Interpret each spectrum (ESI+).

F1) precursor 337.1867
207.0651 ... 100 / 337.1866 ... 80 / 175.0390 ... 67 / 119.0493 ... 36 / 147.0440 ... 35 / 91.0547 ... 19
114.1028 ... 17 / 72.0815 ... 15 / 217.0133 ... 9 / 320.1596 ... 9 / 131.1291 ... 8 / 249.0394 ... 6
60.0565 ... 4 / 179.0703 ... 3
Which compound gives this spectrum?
[M+H]+ of C16H24N4O4; best candidate, uncertain: Sinapoylagmatine, COc1cc(C=CC(=O)NCCCCN=C(N)N)cc(OC)c1O. Likely class: Cinnamic acids and derivatives. Collision energy 27.5.
Ranked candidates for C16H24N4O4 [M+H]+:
Sinapoylagmatine, COc1cc(C=CC(=O)NCCCCN=C(N)N)cc(OC)c1O, p=0.63
none of these, p=0.37
Annotated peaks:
72.0815: C4H10N+
91.0547: C7H7+
114.1028: C5H12N3+
119.0493: C8H7O+
131.1291: C5H15N4+
147.0440: C9H7O2+
175.0390: C10H7O3+
207.0651: C11H11O4+
320.1596: C16H22N3O4+
337.1866: precursor

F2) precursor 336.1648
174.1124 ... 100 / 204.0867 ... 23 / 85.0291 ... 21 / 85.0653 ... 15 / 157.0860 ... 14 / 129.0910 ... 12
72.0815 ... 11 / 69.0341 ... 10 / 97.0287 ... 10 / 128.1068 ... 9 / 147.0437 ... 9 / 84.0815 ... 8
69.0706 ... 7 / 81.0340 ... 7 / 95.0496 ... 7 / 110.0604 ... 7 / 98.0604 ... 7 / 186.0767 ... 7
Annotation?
Ion formula probably C14H26NO8+. Collision energy 27.5.
Ranked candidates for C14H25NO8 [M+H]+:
OCC1OC(OC2CCCN3CC(O)C(O)C23)C(O)C(O)C1O, p=0.22
OCC1OC(OC2C(O)CN3CCCC(O)C23)C(O)C(O)C1O, p=0.09
CCC1C(O)C(COC2OC(CO)C(O)C(O)C2O)N1C(C)=O, p=0.06
none of these, p=0.63
Annotated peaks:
69.0341: C4H5O+
69.0706: C5H9+
72.0815: C4H10N+
81.0340: C5H5O+
84.0815: C5H10N+
85.0291: C4H5O2+
85.0653: C5H9O+
95.0496: C6H7O+
97.0287: C5H5O2+
98.0604: C5H8NO+
110.0604: C6H8NO+
128.1068: C7H14NO+
129.0910: C7H13O2+
147.0437: C9H7O2+
157.0860: C8H13O3+
174.1124: C8H16NO3+
186.0767: C8H12NO4+
204.0867: C8H14NO5+

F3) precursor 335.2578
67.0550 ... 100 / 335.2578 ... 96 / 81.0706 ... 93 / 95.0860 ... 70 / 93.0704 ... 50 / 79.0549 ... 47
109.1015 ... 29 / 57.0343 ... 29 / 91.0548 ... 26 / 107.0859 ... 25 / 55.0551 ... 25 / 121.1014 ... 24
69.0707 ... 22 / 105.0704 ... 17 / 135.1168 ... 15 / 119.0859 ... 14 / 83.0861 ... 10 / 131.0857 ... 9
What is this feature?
A weak lead: MG 18:3, C21H36O4, [M+H-H2O]+. Collision energy 27.5.
Annotated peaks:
55.0551: C4H7+
57.0343: C3H5O+
67.0550: C5H7+
69.0707: C5H9+
79.0549: C6H7+
81.0706: C6H9+
83.0861: C6H11+
91.0548: C7H7+
93.0704: C7H9+
95.0860: C7H11+
105.0704: C8H9+
107.0859: C8H11+
109.1015: C8H13+
119.0859: C9H11+
121.1014: C9H13+
131.0857: C10H11+
135.1168: C10H15+
335.2578: precursor
